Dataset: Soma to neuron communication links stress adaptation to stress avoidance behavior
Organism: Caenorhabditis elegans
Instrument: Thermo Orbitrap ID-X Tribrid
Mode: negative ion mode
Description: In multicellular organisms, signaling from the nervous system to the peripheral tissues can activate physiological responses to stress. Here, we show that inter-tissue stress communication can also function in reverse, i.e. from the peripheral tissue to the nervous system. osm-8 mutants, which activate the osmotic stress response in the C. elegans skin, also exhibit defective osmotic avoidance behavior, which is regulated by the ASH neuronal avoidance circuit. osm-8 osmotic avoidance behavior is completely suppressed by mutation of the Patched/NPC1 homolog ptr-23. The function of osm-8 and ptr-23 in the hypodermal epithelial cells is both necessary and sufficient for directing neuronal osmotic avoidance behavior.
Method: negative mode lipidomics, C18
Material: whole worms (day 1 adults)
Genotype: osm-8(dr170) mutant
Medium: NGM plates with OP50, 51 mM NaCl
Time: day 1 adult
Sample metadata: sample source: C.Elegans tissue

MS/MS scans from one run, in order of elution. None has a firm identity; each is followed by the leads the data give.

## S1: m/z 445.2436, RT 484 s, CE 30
119.1281,19 | 113.0606,30 "C6H9O2-" | 66.9431,19 | 59.0137,100 "C2H3O2-"
Assignment: Ion formula probably C22H37O9-. The spectrum may be mixed.

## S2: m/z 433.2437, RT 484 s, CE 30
244.9767,41 | 143.0716,29 "C7H11O3-" | 113.0610,20 "C6H9O2-" | 99.0456,19 "C5H7O2-" | 97.9528,19 | 87.0089,45 "C3H3O3-" | 59.0139,100 "C2H3O2-"
Assignment: Ion formula probably C21H37O9-. This scan alone may not settle the call. The spectrum may be mixed.

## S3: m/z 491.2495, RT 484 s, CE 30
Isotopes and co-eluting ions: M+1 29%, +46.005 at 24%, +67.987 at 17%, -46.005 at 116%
100.8581,38 | 97.0662,46 "C6H9O-" | 87.0089,60 "C3H3O3-" | 59.0139,100 "C2H3O2-"
Assignment: Ion formula probably C23H39O11-. Another ion of the same compound would help confirm this.

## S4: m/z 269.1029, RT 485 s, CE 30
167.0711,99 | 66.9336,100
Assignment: Ion formula probably C13H17O6-. This scan alone may not settle the call. The spectrum may be mixed.

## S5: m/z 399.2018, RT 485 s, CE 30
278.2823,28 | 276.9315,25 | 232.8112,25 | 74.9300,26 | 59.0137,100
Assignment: Ion formula probably C20H31O8-. Some main peaks are unassigned, so the spectrum may be mixed. The spectrum may be mixed.

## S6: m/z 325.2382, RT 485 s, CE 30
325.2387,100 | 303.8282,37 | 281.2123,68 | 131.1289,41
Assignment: Ion formula probably C19H33O4-. The spectrum may be mixed.

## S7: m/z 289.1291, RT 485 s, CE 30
289.1292,21 "C13H21O7- (precursor)" | 228.9750,10 | 164.9527,8 | 113.0612,12 "C6H9O2-" | 97.0662,8 "C6H9O-" | 87.0086,12 "C3H3O3-" | 77.8946,7 | 68.0553,8 | 59.0138,100 "C2H3O2-" | 57.0534,7 | 57.0346,10 "C3H5O-"
Assignment: Ion formula probably C13H21O7-. The spectrum may be mixed.

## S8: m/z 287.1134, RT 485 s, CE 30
287.1123,11 "C13H19O7- (precursor)" | 227.9736,13 | 203.9736,12 | 148.9480,4 | 120.0054,5 | 99.0449,7 "C5H7O2-" | 97.0656,5 "C6H9O-" | 87.0091,5 "C3H3O3-" | 73.0296,7 "C3H5O2-" | 60.9615,5 | 59.0138,100 "C2H3O2-"
Assignment: Ion formula probably C13H19O7-. The spectrum may be mixed.

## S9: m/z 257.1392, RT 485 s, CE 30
257.1398,100 "C13H21O5- (precursor)" | 239.1640,25 | 195.1034,25 "C11H15O3- (C2H6O2 lost)" | 153.0921,34 "C9H13O2-" | 127.0407,25 "C6H7O3-" | 97.0663,26 "C6H9O-" | 94.9501,21 | 87.0087,62 "C3H3O3-" | 73.0296,24 "C3H5O2-" | 64.8952,22 | 57.0347,35 "C3H5O-"
Assignment: Ion formula probably C13H21O5-. The spectrum may be mixed.
Ranked candidates for C13H22O5 [M-H]-: CC1=CC(=O)CC(C)(C)C1(O)C(O)C(O)C(C)O: 0.08 | 5-[(3-methoxycyclohexyl)oxymethyl]oxolane-2-carboxylic acid, COC1CCCC(OCC2CCC(C(=O)O)O2)C1: 0.05 | something else: 0.87

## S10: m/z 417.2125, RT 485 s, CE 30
156.8711,12 | 143.0719,12 "C7H11O3-" | 141.9806,12 | 87.0088,14 "C3H3O3-" | 66.0118,11 "C4H2O-•" | 59.0139,100 "C2H3O2-" | 58.0268,13
Assignment: Ion formula probably C20H33O9-. The spectrum may be mixed.

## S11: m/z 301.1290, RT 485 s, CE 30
113.0613,19 "C6H9O2-" | 99.0449,30 "C5H7O2-" | 59.0139,100 "C2H3O2-"
Assignment: Ion formula probably C14H21O7-. The spectrum may be mixed.

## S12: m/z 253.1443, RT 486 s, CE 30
209.1547,100 "C13H21O2- (CO2 lost)" | 64.0546,14
Assignment: C14H21O4-; most likely C14H22O4 as [M-H]-. No structure assigned. This scan alone may not settle the call. The spectrum may be mixed.
Ranked candidates for C14H22O4 [M-H]-: C=C1C(=O)OC(CCCCCCCC)C1C(=O)O: 0.23 | 4-methyl-2-octyl-5-oxo-2H-furan-3-carboxylic acid, CCCCCCCCC1OC(=O)C(C)=C1C(=O)O: 0.03 | something else: 0.74

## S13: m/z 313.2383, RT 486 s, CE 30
313.2401,64 "C18H33O4- (precursor)" | 231.0947,19 | 222.2439,19 | 219.9289,16 | 148.1160,15 | 91.0221,23 | 87.0088,20 "C3H3O3-" | 59.0138,100 "C2H3O2-"
Assignment: Composition C18H33O4-; not identified further. This scan alone may not settle the call. The spectrum may be mixed.

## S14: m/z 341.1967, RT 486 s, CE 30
92.9498,68 | 59.0139,100 "C2H3O2-"
Assignment: Composition C18H29O6-; not identified further. This scan alone may not settle the call. The spectrum may be mixed.

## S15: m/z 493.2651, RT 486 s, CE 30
155.9462,51 | 97.0658,57 "C6H9O-" | 87.0094,61 "C3H3O3-" | 59.0140,100 "C2H3O2-"
Assignment: Ion formula probably C23H41O11-. Another ion of the same compound would help confirm this. The spectrum may be mixed.

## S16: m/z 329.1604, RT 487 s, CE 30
329.1607,93 "C16H25O7- (precursor)" | 311.1492,32 "C16H23O6- (H2O lost)" | 244.1070,26 | 143.0705,34 "C7H11O3-" | 87.0086,36 "C3H3O3-" | 59.0139,100 "C2H3O2-"
Assignment: Ion formula probably C16H25O7-. The spectrum may be mixed.

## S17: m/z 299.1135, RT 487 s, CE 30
217.0032,71 | 113.0602,48 "C6H9O2-" | 102.0979,42 | 97.8957,41 | 87.0088,87 "C3H3O3-" | 59.0138,100 "C2H3O2-"
Assignment: Ion formula probably C14H19O7-. This scan alone may not settle the call. The spectrum may be mixed.

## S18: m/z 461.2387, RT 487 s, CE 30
174.1732,22 | 97.0659,39 "C6H9O-" | 87.0089,21 "C3H3O3-" | 59.0137,100 "C2H3O2-"
Assignment: Ion formula probably C22H37O10-. The spectrum may be mixed.

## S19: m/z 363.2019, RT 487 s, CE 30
161.1013,25 | 113.0609,27 "C6H9O2-" | 63.9123,22 | 59.0139,100 "C2H3O2-" | 56.0300,24 | 52.0274,20
Assignment: Ion formula probably C17H31O8-. The spectrum may be mixed.

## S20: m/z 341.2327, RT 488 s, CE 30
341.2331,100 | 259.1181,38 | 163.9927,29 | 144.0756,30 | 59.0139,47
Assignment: Composition C19H33O5-; not identified further. This scan alone may not settle the call. The spectrum may be mixed.

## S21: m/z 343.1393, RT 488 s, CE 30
203.0754,21 | 87.0086,31 "C3H3O3-" | 59.0138,100 "C2H3O2-"
Assignment: Ion formula probably C16H23O8-. The spectrum may be mixed.

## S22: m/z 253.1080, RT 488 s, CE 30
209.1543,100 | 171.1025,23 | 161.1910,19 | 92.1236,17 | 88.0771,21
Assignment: Ion formula probably C13H17O5-. Another ion of the same compound would help confirm this. The spectrum may be mixed.

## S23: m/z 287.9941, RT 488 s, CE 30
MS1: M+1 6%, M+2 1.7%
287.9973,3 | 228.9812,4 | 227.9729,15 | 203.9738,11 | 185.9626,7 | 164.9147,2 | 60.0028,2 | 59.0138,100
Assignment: Candidate ion formulas, none certain: C8H8N3O5P2- 0.68. Top candidate: [M-H]- of C8H9N3O5P2. If C8H8N3O5P2-: main product ions: 227.9729 C6H4N3O3P2-, 203.9738 C4H4N3O3P2-, 59.0138 C2H3O2-. Losses from the precursor: C2H4O2 to 227.9729.

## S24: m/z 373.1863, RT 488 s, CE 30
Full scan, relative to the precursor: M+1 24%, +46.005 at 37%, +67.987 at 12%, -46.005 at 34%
127.0383,17 | 113.0608,17 "C6H9O2-" | 103.0010,20 | 87.0087,44 "C3H3O3-" | 59.0137,100 "C2H3O2-"
Assignment: Ion formula probably C18H29O8-.

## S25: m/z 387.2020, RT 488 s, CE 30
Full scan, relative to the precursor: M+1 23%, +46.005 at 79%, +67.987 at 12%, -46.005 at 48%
387.2062,42 "C19H31O8- (precursor)" | 361.9779,20 | 141.0163,22 | 139.9302,19 | 99.0453,27 "C5H7O2-" | 87.0084,38 "C3H3O3-" | 73.8858,21 | 59.0137,100 "C2H3O2-"
Assignment: Ion formula probably C19H31O8-.
